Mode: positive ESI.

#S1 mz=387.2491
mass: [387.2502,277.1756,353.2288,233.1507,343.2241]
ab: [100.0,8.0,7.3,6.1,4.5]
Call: Tentative composition C22H36NaO4+. Confidence 0.53. It comes off at 8.3 min.
Assigned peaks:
- 233.1507 = C13H22NaO2+ loss of C9H14O2
- 277.1756 = C15H26NaO3+ loss of C7H10O
- 387.2502 = precursor

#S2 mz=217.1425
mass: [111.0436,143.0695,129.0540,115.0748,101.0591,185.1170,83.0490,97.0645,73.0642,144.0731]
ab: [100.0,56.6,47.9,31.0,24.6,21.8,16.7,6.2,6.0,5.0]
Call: [M+H]+ of C11H20O4; best candidate, uncertain: 6-O-butyl 1-O-methyl hexanedioate, CCCCOC(=O)CCCCC(=O)OC. Class: Fatty Acyls. Confidence 0.57. It comes off at 8.2 min.
Chance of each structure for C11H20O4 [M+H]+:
- 6-O-butyl 1-O-methyl hexanedioate, CCCCOC(=O)CCCCC(=O)OC 57%
- other 43%
Assigned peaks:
- 73.0642 = C4H9O+ loss of C7H12O3
- 83.0490 = C5H7O+ loss of C6H14O3
- 97.0645 = C6H9O+ loss of C5H12O3
- 101.0591 = C5H9O2+ loss of C6H12O2
- 111.0436 = C6H7O2+ loss of C5H14O2
- 115.0748 = C6H11O2+ loss of C5H10O2
- 129.0540 = C6H9O3+ loss of C5H12O
- 143.0695 = C7H11O3+ loss of C4H10O
- 185.1170 = C10H17O3+ loss of CH4O

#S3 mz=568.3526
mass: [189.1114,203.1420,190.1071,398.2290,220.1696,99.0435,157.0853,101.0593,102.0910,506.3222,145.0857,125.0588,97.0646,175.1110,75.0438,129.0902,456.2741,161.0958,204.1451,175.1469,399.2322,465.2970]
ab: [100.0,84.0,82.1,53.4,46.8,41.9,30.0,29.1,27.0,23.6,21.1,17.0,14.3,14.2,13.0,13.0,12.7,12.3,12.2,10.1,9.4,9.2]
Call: Low-mass fragments fit 157.0853 C8H13O3+, 145.0857 C7H13O3+, 129.0902 C7H13O2+, 102.0910 C5H12NO+, 101.0593 C5H9O2+, 99.0435 C5H7O2+, 97.0646 C6H9O+, 75.0438 C3H7O2+. Tentative formulas, best first: C27H56NO7P2+, score 0.10. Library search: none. It comes off at 8.3 min.

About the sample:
Source: Discodermia (sponge)
Preparation in this study: Freeze-dried sponge tissue extracted in dichloromethane-methanol 1:1, resuspended in methanol; C18 reversed-phase UPLC, Bruker ImpactII Qq-TOF, positive ESI, data-dependent MS/MS.
Sample: extract: dichloromethane-methanol (1:1); setting: Solomon Islands; material: frozen sponge tissue; method: C18 reversed phase, positive ESI, Bruker ImpactII Qq-TOF
Dataset: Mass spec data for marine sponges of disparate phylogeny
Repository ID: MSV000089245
